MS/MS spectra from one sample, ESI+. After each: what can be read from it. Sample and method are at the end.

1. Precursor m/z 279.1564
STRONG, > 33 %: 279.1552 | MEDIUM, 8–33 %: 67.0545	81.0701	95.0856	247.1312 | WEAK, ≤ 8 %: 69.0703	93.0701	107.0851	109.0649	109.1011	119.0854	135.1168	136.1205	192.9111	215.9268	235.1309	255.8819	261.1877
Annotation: Ion formula probably C14H24NaO4+. A better scan would help confirm this. Observed at 4.8 min.
Peak formulas, by exact mass: m/z 67.0545 C5H7+; m/z 69.0703 C5H9+; m/z 81.0701 C6H9+; m/z 93.0701 C7H9+; m/z 95.0856 C7H11+; m/z 107.0851 C8H11+; m/z 109.0649 C7H9O+; m/z 109.1011 C8H13+; m/z 119.0854 C9H11+; m/z 135.1168 C10H15+; m/z 235.1309 C12H20NaO3+; m/z 247.1312 C13H20NaO3+; m/z 279.1552 C14H24NaO4+ (precursor)

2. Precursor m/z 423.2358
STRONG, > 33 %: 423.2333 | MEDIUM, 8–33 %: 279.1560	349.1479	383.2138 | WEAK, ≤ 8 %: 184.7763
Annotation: Ion formula probably C21H36NaO7+. Observed at 5.0 min.

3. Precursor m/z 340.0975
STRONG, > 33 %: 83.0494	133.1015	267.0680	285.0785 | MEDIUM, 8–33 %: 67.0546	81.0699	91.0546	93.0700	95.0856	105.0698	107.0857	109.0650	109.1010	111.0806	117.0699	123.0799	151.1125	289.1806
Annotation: By mass alone: 133.1015 C10H13+, 117.0699 C9H9+, 111.0806 C7H11O+, 109.1010 C8H13+, 109.0650 C7H9O+, 107.0857 C8H11+, 105.0698 C8H9+, 95.0856 C7H11+, 93.0700 C7H9+, 91.0546 C7H7+, 83.0494 C5H7O+, 81.0699 C6H9+, 67.0546 C5H7+. Formula candidates: C22H14NO3+ (score 0.47, explains 84%). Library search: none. Observed at 5.2 min.

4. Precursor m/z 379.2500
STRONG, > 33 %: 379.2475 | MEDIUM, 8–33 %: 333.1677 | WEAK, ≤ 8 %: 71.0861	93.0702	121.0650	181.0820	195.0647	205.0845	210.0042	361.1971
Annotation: By mass alone: 121.0650 C8H9O+, 93.0702 C7H9+, 71.0861 C5H11+. Formula: undetermined. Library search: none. Observed at 5.4 min.

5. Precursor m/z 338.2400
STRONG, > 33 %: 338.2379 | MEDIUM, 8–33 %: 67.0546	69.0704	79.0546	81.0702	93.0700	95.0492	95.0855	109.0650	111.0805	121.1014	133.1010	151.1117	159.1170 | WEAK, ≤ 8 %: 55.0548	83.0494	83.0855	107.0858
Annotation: By mass alone: 133.1010 C10H13+, 121.1014 C9H13+, 111.0805 C7H11O+, 109.0650 C7H9O+, 107.0858 C8H11+, 95.0855 C7H11+, 95.0492 C6H7O+, 93.0700 C7H9+, 83.0855 C6H11+, 83.0494 C5H7O+, 81.0702 C6H9+, 79.0546 C6H7+, 69.0704 C5H9+, 67.0546 C5H7+, 55.0548 C4H7+. Formula: undetermined. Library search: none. Observed at 5.5 min.

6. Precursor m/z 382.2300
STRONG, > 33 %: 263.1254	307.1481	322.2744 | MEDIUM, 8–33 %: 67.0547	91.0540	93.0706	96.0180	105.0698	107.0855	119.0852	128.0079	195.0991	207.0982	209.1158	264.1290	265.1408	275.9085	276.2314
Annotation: By mass alone: 119.0852 C9H11+, 107.0855 C8H11+, 105.0698 C8H9+, 91.0540 C7H7+, 67.0547 C5H7+. Formula: undetermined. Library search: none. Observed at 5.7 min.

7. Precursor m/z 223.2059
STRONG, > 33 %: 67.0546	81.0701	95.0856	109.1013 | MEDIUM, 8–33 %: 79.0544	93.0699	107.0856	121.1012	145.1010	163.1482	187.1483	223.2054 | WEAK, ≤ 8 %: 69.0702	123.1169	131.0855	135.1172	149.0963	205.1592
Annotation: C15H27O+; most likely C15H26O as [M+H]+. No structure assigned. Observed at 6.3 min.
Possible structures for C15H26O [M+H]+ (probability): 0.11 nerolidol, C=CC(C)(O)CCC=C(C)CCC=C(C)C; 0.09 Bisabolol, CC(C)=CCCC(C)(O)C1CC=C(C)CC1; 0.80 other
Peak formulas, by exact mass: m/z 67.0546 C5H7+; m/z 69.0702 C5H9+; m/z 79.0544 C6H7+; m/z 81.0701 C6H9+; m/z 93.0699 C7H9+; m/z 95.0856 C7H11+; m/z 107.0856 C8H11+; m/z 109.1013 C8H13+; m/z 121.1012 C9H13+; m/z 123.1169 C9H15+; m/z 135.1172 C10H15+; m/z 163.1482 C12H19+; m/z 223.2054 C15H27O+ (precursor)

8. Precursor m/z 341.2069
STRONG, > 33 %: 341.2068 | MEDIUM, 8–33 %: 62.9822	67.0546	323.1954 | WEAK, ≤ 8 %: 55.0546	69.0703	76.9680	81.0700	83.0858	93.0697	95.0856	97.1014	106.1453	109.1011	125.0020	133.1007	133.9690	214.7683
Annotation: Ion formula probably C17H29N2O5+. The call may need more than this one scan. Observed at 6.3 min.
Possible structures for C17H28N2O5 [M+H]+ (probability): 0.53 Perindoprilat, CCCC(NC(C)C(=O)N1C(C(=O)O)CC2CCCCC21)C(=O)O; 0.47 other
Peak formulas, by exact mass: m/z 55.0546 C4H7+; m/z 67.0546 C5H7+; m/z 69.0703 C5H9+; m/z 81.0700 C6H9+; m/z 83.0858 C6H11+; m/z 93.0697 C7H9+; m/z 95.0856 C7H11+; m/z 97.1014 C7H13+; m/z 109.1011 C8H13+; m/z 133.1007 C10H13+; m/z 323.1954 C17H27N2O4+; m/z 341.2068 C17H29N2O5+ (precursor)

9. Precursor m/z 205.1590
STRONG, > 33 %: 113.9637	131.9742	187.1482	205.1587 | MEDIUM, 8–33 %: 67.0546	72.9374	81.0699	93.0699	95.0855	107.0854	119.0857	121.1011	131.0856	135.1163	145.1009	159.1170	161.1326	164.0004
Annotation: The ion is C14H21O+. Observed at 6.3 min.
Possible structures for C14H20O [M+H]+ (probability): 0.12 2-Benzylidene-1-heptanol, CCCCCC(=Cc1ccccc1)CO; 0.88 other
Peak formulas, by exact mass: m/z 67.0546 C5H7+; m/z 81.0699 C6H9+; m/z 93.0699 C7H9+; m/z 95.0855 C7H11+; m/z 107.0854 C8H11+; m/z 119.0857 C9H11+; m/z 121.1011 C9H13+; m/z 131.0856 C10H11+; m/z 135.1163 C10H15+; m/z 145.1009 C11H13+; m/z 159.1170 C12H15+; m/z 161.1326 C12H17+; m/z 187.1482 C14H19+; m/z 205.1587 C14H21O+ (precursor)

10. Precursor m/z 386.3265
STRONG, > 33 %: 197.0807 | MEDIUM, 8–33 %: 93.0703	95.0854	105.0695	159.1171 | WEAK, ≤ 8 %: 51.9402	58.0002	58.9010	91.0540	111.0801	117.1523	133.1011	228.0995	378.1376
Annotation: Ion formula probably C22H44NO4+. Observed at 6.6 min.

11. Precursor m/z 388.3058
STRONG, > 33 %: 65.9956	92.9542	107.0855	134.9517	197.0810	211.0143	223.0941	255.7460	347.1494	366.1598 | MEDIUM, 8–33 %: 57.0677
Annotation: Ion formula probably C21H42NO5+. Observed at 6.6 min.

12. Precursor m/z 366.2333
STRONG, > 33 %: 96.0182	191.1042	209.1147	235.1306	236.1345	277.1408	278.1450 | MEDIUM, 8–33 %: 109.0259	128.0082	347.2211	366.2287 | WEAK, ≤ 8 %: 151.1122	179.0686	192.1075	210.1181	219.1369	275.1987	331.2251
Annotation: Ion formula probably C19H34NaO5+. What was isolated is the M+1 isotope of that ion. Observed at 6.8 min.

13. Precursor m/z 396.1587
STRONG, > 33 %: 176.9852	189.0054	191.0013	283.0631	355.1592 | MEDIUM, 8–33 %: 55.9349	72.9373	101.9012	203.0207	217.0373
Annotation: Formula candidates: C18H26N3O5S+ (score 0.26, explains 65%). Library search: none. Observed at 6.8 min.

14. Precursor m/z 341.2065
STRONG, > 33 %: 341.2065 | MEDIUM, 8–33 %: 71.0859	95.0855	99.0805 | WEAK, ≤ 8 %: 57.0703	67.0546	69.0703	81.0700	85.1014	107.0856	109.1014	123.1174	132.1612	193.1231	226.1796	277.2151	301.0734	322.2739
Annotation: By mass alone: 123.1174 C9H15+, 109.1014 C8H13+, 107.0856 C8H11+, 99.0805 C6H11O+, 95.0855 C7H11+, 85.1014 C6H13+, 81.0700 C6H9+, 71.0859 C5H11+, 69.0703 C5H9+, 67.0546 C5H7+, 57.0703 C4H9+. Formula candidates: C17H29N2O5+ (score 0.32, explains 71%). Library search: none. Observed at 6.9 min.

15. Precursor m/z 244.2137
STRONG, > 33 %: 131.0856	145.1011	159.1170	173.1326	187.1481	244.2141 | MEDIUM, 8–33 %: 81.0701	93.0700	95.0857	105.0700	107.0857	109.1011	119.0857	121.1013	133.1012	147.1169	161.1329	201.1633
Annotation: The ion is C18H27+. What was isolated is the M+1 isotope of that ion. Observed at 6.9 min.

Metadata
Organism or sample type: Mus musculus
Acquired on: Q Exactive
Material: kidney
Extract: methanol-water (1:1)
Sex: female
Method: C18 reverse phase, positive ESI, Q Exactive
Study: ABX 3D Mouse Plates 17-21
MassIVE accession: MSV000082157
